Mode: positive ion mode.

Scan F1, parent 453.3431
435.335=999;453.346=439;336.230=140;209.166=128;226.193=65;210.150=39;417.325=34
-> [M+H]+ of C24H44N4O4; best candidate, uncertain: O=C1CCCCC(=O)NCCCCCCNC(=O)CCCCC(=O)NCCCCCCN1. Likely class: Lactams. Elutes at 40.4 min.
Structure candidates for C24H44N4O4 [M+H]+, most likely first: O=C1CCCCC(=O)NCCCCCCNC(=O)CCCCC(=O)NCCCCCCN1 0.65 | O=C1CCCCCNC(=O)CCCCCNC(=O)CCCCCNC(=O)CCCCCN1 0.08 | other 0.27

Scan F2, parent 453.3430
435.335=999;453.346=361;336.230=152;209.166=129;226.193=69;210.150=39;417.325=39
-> [M+H]+ of C24H44N4O4; best candidate, uncertain: O=C1CCCCC(=O)NCCCCCCNC(=O)CCCCC(=O)NCCCCCCN1. Likely class: Lactams. Elutes at 37.0 min.
Structure candidates for C24H44N4O4 [M+H]+, most likely first: O=C1CCCCC(=O)NCCCCCCNC(=O)CCCCC(=O)NCCCCCCN1 0.65 | O=C1CCCCCNC(=O)CCCCCNC(=O)CCCCCNC(=O)CCCCCN1 0.08 | other 0.27

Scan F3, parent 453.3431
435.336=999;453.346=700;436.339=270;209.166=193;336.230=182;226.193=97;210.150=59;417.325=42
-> [M+H]+ of C24H44N4O4; best candidate, uncertain: O=C1CCCCC(=O)NCCCCCCNC(=O)CCCCC(=O)NCCCCCCN1. Likely class: Lactams. Elutes at 37.7 min.
Structure candidates for C24H44N4O4 [M+H]+, most likely first: O=C1CCCCC(=O)NCCCCCCNC(=O)CCCCC(=O)NCCCCCCN1 0.65 | O=C1CCCCCNC(=O)CCCCCNC(=O)CCCCCNC(=O)CCCCCN1 0.08 | other 0.27

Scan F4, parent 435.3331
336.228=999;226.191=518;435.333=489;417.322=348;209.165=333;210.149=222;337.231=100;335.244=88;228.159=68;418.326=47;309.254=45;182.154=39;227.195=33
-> Tentative composition C24H43N4O3+. Another ion of the same compound would help confirm this. Elutes at 38.4 min.

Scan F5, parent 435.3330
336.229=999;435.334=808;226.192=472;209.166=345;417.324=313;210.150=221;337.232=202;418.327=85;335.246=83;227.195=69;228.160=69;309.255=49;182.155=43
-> Tentative composition C24H43N4O3+. Another ion of the same compound would help confirm this. Elutes at 36.8 min.

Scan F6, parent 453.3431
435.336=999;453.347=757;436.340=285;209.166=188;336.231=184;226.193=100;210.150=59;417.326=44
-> Tentative composition C24H45N4O4+. Another ion of the same compound would help confirm this. Elutes at 38.2 min.

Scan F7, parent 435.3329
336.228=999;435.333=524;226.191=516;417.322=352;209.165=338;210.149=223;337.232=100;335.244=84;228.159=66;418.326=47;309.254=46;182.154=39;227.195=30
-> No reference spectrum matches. Candidate ion formulas, none certain: C24H43N4O3+, score 0.67. If right, neutral C24H42N4O3, [M+H]+. Precursor loses H2O to 417.322. Elutes at 37.3 min.

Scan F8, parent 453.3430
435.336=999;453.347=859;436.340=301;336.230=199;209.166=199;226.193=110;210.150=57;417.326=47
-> Composition C24H45N4O4+; not identified further. Another ion of the same compound would help confirm this. Elutes at 38.7 min.

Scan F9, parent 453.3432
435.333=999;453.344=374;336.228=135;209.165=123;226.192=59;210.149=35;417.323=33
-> [M+H]+ of C24H44N4O4; best candidate, uncertain: O=C1CCCCC(=O)NCCCCCCNC(=O)CCCCC(=O)NCCCCCCN1. Likely class: Lactams. Elutes at 41.5 min.
Structure candidates for C24H44N4O4 [M+H]+, most likely first: O=C1CCCCC(=O)NCCCCCCNC(=O)CCCCC(=O)NCCCCCCN1 0.64 | O=C1CCCCCNC(=O)CCCCCNC(=O)CCCCCNC(=O)CCCCCN1 0.08 | other 0.28

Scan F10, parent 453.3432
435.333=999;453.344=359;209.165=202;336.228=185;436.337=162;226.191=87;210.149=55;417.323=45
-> [M+H]+ of C24H44N4O4; best candidate, uncertain: O=C1CCCCC(=O)NCCCCCCNC(=O)CCCCC(=O)NCCCCCCN1. Likely class: Lactams. Elutes at 41.0 min.
Structure candidates for C24H44N4O4 [M+H]+, most likely first: O=C1CCCCC(=O)NCCCCCCNC(=O)CCCCC(=O)NCCCCCCN1 0.65 | O=C1CCCCCNC(=O)CCCCCNC(=O)CCCCCNC(=O)CCCCCN1 0.08 | other 0.27

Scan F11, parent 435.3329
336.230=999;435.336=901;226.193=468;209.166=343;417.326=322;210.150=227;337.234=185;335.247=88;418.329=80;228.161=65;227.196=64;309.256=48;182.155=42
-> Tentative composition C24H43N4O3+. Possibly formed in the source. Elutes at 37.9 min.

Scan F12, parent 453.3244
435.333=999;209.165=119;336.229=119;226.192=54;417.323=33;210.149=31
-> Tentative composition C24H43N4O4+. What was isolated is the M+2 isotope of that ion. Elutes at 38.4 min.

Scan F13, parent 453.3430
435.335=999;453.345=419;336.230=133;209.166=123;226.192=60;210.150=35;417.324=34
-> [M+H]+ of C24H44N4O4; best candidate, uncertain: O=C1CCCCC(=O)NCCCCCCNC(=O)CCCCC(=O)NCCCCCCN1. Likely class: Lactams. Elutes at 39.8 min.
Structure candidates for C24H44N4O4 [M+H]+, most likely first: O=C1CCCCC(=O)NCCCCCCNC(=O)CCCCC(=O)NCCCCCCN1 0.64 | O=C1CCCCCNC(=O)CCCCCNC(=O)CCCCCNC(=O)CCCCCN1 0.08 | other 0.28

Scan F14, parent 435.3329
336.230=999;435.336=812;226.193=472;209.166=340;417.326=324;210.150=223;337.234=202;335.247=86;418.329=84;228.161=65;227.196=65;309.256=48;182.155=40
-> Tentative composition C24H43N4O3+. Another ion of the same compound would help confirm this. Elutes at 36.3 min.

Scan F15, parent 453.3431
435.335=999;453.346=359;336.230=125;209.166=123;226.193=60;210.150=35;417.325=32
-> Tentatively O=C1CCCCC(=O)NCCCCCCNC(=O)CCCCC(=O)NCCCCCCN1 or a related isomer (C24H44N4O4, [M+H]+). Likely class: Lactams. Elutes at 36.5 min.
Structure candidates for C24H44N4O4 [M+H]+, most likely first: O=C1CCCCC(=O)NCCCCCCNC(=O)CCCCC(=O)NCCCCCCN1 0.38 | O=C1CCCCCNC(=O)CCCCCNC(=O)CCCCCNC(=O)CCCCCN1 0.08 | other 0.54

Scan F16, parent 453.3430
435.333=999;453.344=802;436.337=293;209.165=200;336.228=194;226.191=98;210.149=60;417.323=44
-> [M+H]+ of C24H44N4O4; best candidate, uncertain: O=C1CCCCC(=O)NCCCCCCNC(=O)CCCCC(=O)NCCCCCCN1. Likely class: Lactams. Elutes at 39.2 min.
Structure candidates for C24H44N4O4 [M+H]+, most likely first: O=C1CCCCC(=O)NCCCCCCNC(=O)CCCCC(=O)NCCCCCCN1 0.65 | O=C1CCCCCNC(=O)CCCCCNC(=O)CCCCCNC(=O)CCCCCN1 0.08 | other 0.27

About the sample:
Source given for the study: environmental samples
Instrument: LTQ Orbitrap Velos Pro
Preparation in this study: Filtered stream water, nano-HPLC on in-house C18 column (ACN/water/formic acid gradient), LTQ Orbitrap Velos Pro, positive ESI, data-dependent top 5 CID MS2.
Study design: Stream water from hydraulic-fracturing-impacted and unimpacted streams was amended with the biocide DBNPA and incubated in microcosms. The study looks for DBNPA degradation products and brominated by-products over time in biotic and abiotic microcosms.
Treatment: DBNPA biocide
Time: day 0
Health: hydraulic fracturing unimpacted
Setting: West Elk stream
Microcosm type: biotic
Material: stream water
Title: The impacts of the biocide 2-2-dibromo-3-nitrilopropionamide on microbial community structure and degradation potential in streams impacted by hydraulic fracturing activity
